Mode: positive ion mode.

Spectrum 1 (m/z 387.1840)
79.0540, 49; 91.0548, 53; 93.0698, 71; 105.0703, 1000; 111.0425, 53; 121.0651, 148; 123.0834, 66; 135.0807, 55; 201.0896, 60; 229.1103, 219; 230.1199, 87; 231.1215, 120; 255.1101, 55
Likely formula C22H26O6 ([M+H]+, ion C22H27O6+). (p = 0.86). RT = 319 s.
Fragment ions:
- 231.1215 C11H19O5+
- 201.0896 C13H13O2+
- 135.0807 C9H11O+
- 121.0651 C8H9O+
- 105.0703 C8H9+
- 93.0698 C7H9+
- 91.0548 C7H7+
- 79.0540 C6H7+
Possible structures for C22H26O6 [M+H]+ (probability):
- Cc1ccc(C2OC3COC(c4ccc(C)cc4)OC3C(C(O)CO)O2)cc1 0.51
- Cc1ccc(C2OCC(C3OC(c4ccc(C)cc4)OC3C(O)CO)O2)cc1 0.05
- Cc1ccc(C2OCC(C(O)C(O)C3COC(c4ccc(C)cc4)O3)O2)cc1 0.04
- not listed 0.40

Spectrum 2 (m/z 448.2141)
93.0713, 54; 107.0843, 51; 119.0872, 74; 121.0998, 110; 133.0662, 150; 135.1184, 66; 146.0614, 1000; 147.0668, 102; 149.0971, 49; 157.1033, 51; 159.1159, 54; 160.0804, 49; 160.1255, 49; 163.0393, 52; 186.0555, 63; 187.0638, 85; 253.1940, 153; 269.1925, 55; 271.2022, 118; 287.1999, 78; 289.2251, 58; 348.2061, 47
Ion formula probably C27H30NO5+. A better scan would help confirm this. (p = 0.66). RT = 320 s.
Fragment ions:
- 253.1940 C19H25+
- 186.0555 C11H8NO2+
- 163.0393 C9H7O3+
- 159.1159 C12H15+
- 149.0971 C10H13O+
- 146.0614 C9H8NO+
- 133.0662 C9H9O+

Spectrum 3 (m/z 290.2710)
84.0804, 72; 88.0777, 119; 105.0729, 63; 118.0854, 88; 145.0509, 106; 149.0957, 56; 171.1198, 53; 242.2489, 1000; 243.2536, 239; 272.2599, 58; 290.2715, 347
Likely formula C16H35NO3 ([M+H]+, ion C16H36NO3+). (p = 0.80). RT = 321 s.
Fragment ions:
- 290.2715 precursor
- 272.2599 C16H34NO2+ (H2O lost)
- 242.2489 C15H32NO+ (CH4O2 lost)
- 118.0854 C5H12NO2+
- 84.0804 C5H10N+
Possible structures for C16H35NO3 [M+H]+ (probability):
- N,N-bis(2-hydroxyethyl)dodecan-1-amine oxide, CCCCCCCCCCCC[N+]([O-])(CCO)CCO 0.46
- not listed 0.54

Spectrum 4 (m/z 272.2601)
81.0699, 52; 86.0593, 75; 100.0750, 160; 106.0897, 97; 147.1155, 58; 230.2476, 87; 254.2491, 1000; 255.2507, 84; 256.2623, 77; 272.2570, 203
Likely formula C16H33NO2 ([M+H]+, ion C16H34NO2+). (p = 0.79). RT = 325 s.
Fragment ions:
- 272.2570 precursor
- 254.2491 C16H32NO+ (H2O lost)
- 230.2476 C14H32NO+ (C2H2O lost)
- 100.0750 C5H10NO+
- 86.0593 C4H8NO+
- 81.0699 C6H9+
Possible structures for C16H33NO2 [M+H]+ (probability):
- CCCCCCCCCCCCN1CCOC(O)C1 (in silico) 0.11
- not listed 0.89

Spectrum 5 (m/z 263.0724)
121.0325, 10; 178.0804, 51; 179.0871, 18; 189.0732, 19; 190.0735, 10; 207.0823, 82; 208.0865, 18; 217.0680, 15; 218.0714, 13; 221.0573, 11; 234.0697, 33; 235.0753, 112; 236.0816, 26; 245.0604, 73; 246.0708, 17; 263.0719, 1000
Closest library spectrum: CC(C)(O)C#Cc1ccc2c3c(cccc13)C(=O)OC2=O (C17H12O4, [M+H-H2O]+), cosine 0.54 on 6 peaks; too weak to name it. Precursor loses CH2O2 to 217.0680, C2H2O3 to 189.0732. RT = 330 s

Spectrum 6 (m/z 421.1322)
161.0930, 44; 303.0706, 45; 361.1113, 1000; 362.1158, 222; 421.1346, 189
Formula candidates: C15H26NaO12+, score 0.29. Precursor loses C2H4O2 to 361.1113. RT = 335 s

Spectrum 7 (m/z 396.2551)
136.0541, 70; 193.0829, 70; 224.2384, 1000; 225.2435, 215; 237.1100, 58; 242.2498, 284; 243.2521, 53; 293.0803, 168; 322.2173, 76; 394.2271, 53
Ion formula probably C18H39NO6P+. (p = 0.81). RT = 341 s.
Fragment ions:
- 242.2498 C15H32NO+
- 224.2384 C15H30N+

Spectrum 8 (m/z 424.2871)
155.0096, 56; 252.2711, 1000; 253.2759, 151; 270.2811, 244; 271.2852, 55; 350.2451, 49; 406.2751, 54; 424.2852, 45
Likely formula C20H42NO6P ([M+H]+, ion C20H43NO6P+). Some main peaks are unassigned, so the spectrum may be mixed. RT = 375 s

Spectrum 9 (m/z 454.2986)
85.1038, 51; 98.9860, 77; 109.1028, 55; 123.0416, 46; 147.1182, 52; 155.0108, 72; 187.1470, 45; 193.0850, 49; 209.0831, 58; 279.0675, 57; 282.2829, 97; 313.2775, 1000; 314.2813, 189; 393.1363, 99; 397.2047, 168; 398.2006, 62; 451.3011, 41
Ion formula probably C28H40NO4+. A better scan would help confirm this. (p = 0.76). RT = 387 s.
Fragment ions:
- 193.0850 C11H13O3+
- 187.1470 C14H19+
- 147.1182 C11H15+

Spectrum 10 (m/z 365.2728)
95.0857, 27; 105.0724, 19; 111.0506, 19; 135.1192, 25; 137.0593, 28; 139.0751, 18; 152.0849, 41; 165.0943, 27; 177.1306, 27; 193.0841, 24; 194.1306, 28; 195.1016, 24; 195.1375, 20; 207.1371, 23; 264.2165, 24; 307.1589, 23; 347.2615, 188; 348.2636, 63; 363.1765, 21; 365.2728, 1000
Precursor loses H2O to 347.2615. Small ions: 95.0857 C7H11+. RT = 398 s

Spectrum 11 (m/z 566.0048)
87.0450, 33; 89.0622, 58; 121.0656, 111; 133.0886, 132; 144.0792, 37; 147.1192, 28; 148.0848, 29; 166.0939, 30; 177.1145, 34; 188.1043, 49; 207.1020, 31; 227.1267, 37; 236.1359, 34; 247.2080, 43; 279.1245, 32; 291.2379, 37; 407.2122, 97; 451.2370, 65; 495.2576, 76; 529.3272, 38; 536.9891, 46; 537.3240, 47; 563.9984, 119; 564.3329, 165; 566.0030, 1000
Small ions: 121.0656 C8H9O+, 87.0450 C4H7O2+. RT = 412 s

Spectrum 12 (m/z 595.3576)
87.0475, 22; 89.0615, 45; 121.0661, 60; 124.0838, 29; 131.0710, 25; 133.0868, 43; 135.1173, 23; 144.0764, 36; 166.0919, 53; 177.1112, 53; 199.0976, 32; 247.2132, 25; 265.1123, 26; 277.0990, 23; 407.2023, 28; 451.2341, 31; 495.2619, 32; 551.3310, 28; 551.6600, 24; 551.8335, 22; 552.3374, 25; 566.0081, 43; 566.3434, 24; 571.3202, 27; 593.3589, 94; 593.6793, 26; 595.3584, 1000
Small ions: 135.1173 C10H15+, 131.0710 C6H11O3+, 121.0661 C8H9O+. RT = 412 s

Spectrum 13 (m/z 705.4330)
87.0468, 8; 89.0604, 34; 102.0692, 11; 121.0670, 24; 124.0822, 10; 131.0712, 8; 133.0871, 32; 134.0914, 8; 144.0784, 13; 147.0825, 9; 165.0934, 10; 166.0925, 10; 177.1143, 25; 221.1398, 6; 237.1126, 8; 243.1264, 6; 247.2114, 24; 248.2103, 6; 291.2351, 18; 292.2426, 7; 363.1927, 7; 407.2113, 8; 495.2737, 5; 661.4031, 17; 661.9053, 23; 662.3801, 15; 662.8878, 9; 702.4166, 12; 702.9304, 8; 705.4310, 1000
Ion formula probably C32H65O16+. A better scan would help confirm this. RT = 413 s

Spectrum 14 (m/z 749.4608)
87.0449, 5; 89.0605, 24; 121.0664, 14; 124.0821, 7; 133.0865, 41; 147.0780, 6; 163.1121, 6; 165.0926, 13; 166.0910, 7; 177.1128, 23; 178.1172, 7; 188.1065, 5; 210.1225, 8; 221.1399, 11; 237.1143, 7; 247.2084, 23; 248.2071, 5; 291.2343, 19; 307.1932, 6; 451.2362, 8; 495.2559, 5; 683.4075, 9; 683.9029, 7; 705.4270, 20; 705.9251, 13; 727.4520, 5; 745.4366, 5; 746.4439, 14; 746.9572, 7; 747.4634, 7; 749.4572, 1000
Small ions: 89.0605 C4H9O2+, 87.0449 C4H7O2+. Possible markers: 89.0605 (polyethylene glycol unit). RT = 414 s

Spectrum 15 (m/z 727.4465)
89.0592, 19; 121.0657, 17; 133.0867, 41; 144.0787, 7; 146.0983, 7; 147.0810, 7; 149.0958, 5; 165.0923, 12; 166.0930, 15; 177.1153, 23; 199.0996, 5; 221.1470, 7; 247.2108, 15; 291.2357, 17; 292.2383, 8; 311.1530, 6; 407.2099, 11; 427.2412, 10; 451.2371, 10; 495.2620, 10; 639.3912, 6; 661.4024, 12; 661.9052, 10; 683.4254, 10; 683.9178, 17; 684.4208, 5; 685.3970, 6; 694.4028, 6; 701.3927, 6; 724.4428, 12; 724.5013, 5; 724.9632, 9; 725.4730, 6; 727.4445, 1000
Precursor loses C3H6 to 685.3970. Small ions: 121.0657 C8H9O+, 89.0592 C4H9O2+. Possible markers: 89.0592 (polyethylene glycol unit). RT = 415 s

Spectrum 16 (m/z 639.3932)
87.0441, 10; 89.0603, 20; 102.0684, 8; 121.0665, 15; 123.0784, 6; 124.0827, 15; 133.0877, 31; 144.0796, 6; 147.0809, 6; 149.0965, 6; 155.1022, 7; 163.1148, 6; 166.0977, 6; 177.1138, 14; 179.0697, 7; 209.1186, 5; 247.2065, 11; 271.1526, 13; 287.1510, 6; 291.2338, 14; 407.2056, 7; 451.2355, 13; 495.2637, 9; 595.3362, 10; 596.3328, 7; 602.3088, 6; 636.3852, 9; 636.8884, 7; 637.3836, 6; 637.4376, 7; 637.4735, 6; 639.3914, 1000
Small ions: 89.0603 C4H9O2+, 87.0441 C4H7O2+. Possible markers: 89.0603 (polyethylene glycol unit). RT = 416 s

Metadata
Source: Ceratotherium simum simum
Acquired on: maXis
Preparation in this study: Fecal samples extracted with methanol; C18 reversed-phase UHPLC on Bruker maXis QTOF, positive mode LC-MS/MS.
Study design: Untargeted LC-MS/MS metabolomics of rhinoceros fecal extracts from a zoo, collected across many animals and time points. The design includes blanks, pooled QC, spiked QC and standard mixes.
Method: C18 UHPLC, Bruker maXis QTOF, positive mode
Material: feces
Extract: methanol
Title: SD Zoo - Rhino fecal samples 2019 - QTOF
